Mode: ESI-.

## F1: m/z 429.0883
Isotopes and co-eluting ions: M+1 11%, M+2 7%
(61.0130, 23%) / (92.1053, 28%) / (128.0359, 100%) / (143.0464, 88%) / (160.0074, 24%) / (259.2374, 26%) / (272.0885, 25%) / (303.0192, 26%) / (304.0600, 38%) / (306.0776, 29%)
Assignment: Tentative formulas, best first: C19H17N4O6S- (75% of fragment height). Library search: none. Elutes at 13.8 min. CE 77.

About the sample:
Organism: Escherichia coli
Instrument: Thermo Orbitrap Exploris 240
Time: 2 h
Strain: clinical isolate
Dose: 4x MIC
Material: bacterial cell pellet
Dataset: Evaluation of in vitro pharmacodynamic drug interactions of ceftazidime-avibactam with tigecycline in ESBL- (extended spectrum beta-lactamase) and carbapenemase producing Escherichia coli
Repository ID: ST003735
